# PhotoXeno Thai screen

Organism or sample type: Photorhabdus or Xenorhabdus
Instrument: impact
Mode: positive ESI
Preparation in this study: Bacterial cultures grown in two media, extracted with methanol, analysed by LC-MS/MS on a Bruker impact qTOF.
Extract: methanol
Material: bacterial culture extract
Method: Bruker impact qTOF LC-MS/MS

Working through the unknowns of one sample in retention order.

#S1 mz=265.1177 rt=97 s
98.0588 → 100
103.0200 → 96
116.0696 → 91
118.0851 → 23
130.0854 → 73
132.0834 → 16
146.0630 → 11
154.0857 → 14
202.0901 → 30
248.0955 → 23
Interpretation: Ion formula probably C10H21N2O4S+. A better scan would help confirm this. Confidence 0.58.
Assigned peaks: 248.0955 = C10H18NO4S+; 202.0901 = C9H16NO2S+; 154.0857 = C8H12NO2+; 146.0630 = C6H12NOS+; 132.0834 = C6H14NS+; 130.0854 = C6H12NO2+; 118.0851 = C5H12NO2+; 116.0696 = C5H10NO2+; 103.0200 = C4H7OS+; 98.0588 = C5H8NO+

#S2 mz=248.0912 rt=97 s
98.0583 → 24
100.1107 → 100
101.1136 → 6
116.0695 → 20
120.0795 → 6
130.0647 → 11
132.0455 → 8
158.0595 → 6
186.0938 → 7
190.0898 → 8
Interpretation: Candidate ion formulas, none certain: C13H14NO4+ (score 0.72, explains 59%); C10H18NO4S+ (score 0.09, explains 72%). If right, neutral C13H13NO4, [M+H]+. Assuming C13H14NO4+: fragments: 158.0595 C10H8NO+, 132.0455 C8H6NO+, 130.0647 C9H8N+, 120.0795 C8H10N+, 116.0695 C5H10NO2+, 98.0583 C5H8NO+. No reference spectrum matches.

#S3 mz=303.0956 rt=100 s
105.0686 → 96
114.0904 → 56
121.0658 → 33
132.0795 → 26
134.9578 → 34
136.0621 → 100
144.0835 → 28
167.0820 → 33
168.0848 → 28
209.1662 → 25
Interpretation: No formula scored well. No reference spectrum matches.

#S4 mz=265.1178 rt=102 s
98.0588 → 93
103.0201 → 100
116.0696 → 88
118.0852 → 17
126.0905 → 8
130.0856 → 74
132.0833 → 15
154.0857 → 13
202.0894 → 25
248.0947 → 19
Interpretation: Ion formula probably C10H21N2O4S+. A better scan would help confirm this. Confidence 0.72.
Assigned peaks: 248.0947 = C10H18NO4S+; 202.0894 = C9H16NO2S+; 154.0857 = C8H12NO2+; 132.0833 = C6H14NS+; 130.0856 = C6H12NO2+; 126.0905 = C7H12NO+; 118.0852 = C5H12NO2+; 116.0696 = C5H10NO2+; 103.0201 = C4H7OS+; 98.0588 = C5H8NO+

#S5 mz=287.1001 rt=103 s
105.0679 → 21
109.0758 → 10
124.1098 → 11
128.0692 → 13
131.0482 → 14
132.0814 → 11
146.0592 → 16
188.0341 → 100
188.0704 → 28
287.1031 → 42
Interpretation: Candidate ion formulas, none certain: C15H15N2O4+ (score 0.64, explains 88%). If right, neutral C15H14N2O4, [M+H]+. Assuming C15H15N2O4+: peaks explained: 188.0704 C11H10NO2+, 188.0341 C10H6NO3+, 146.0592 C9H8NO+, 132.0814 C9H10N+, 131.0482 C9H7O+, 128.0692 C6H10NO2+, 109.0758 C6H9N2+, 105.0679 C8H9+. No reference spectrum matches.

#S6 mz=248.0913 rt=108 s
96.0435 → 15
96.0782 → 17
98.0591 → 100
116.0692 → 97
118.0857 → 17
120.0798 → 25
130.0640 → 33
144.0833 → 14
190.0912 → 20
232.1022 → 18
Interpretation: Low-mass fragments fit 118.0857 C5H12NO2+, 116.0692 C5H10NO2+. No formula scored well. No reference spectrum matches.

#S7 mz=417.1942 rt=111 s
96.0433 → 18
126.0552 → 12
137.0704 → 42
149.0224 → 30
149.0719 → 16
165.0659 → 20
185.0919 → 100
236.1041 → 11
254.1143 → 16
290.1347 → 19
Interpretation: Ion formula probably C17H29N4O8+. Another ion of the same compound would help confirm this. Confidence 0.59.
Assigned peaks: 185.0919 = C8H13N2O3+; 165.0659 = C8H9N2O2+; 149.0719 = C8H9N2O+; 149.0224 = C8H5O3+; 137.0704 = C7H9N2O+; 126.0552 = C6H8NO2+; 96.0433 = C5H6NO+

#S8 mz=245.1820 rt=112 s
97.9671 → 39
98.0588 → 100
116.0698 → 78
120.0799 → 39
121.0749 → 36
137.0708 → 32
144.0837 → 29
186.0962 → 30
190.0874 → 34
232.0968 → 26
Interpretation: No formula scored well. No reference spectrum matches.

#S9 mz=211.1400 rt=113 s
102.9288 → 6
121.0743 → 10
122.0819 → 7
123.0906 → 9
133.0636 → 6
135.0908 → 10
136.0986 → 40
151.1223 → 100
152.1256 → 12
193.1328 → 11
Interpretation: Ion C11H19N2O2+, likely [M+H]+ of C11H18N2O2; structure open. Confidence 0.72.
Assigned peaks: 193.1328 = C11H17N2O+; 151.1223 = C9H15N2+; 135.0908 = C8H11N2+; 133.0636 = C9H9O+; 123.0906 = C7H11N2+; 121.0743 = C7H9N2+

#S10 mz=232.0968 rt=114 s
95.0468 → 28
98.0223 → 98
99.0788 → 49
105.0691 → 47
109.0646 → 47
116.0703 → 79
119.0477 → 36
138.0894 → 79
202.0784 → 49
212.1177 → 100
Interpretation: Low-mass fragments fit 116.0703 C5H10NO2+. No formula scored well. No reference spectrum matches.

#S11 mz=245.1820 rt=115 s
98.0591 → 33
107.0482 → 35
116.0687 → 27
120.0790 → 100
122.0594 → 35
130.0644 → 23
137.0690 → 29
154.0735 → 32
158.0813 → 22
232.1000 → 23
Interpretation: Low-mass fragments fit 116.0687 C5H10NO2+. No formula scored well. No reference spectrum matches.

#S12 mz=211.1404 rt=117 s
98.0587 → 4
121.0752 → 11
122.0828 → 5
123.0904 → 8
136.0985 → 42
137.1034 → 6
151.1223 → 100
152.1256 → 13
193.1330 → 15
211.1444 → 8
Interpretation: Ion C11H19N2O2+, likely [M+H]+ of C11H18N2O2; structure open. Confidence 0.74.
Assigned peaks: 211.1444 = C11H19N2O2+ (precursor); 193.1330 = C11H17N2O+; 151.1223 = C9H15N2+; 123.0904 = C7H11N2+; 121.0752 = C7H9N2+; 98.0587 = C5H8NO+

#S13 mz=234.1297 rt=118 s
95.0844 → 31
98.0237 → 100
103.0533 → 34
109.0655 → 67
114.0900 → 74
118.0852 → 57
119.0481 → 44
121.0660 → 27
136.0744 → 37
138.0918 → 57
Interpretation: Low-mass fragments fit 118.0852 C5H12NO2+. Candidate ion formulas, none certain: C10H20NO5+ (score 0.23, explains 75%). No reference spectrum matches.

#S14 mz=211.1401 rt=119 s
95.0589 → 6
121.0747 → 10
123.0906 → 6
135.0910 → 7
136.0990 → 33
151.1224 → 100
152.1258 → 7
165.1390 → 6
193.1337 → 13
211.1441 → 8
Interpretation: Ion C11H19N2O2+, likely [M+H]+ of C11H18N2O2; structure open. Confidence 0.75.
Assigned peaks: 211.1441 = C11H19N2O2+ (precursor); 193.1337 = C11H17N2O+; 165.1390 = C10H17N2+; 151.1224 = C9H15N2+; 135.0910 = C8H11N2+; 123.0906 = C7H11N2+; 121.0747 = C7H9N2+; 95.0589 = C5H7N2+

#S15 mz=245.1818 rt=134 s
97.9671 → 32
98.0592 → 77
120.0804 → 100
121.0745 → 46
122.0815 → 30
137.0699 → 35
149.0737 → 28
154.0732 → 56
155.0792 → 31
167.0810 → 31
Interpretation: No formula scored well. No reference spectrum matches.
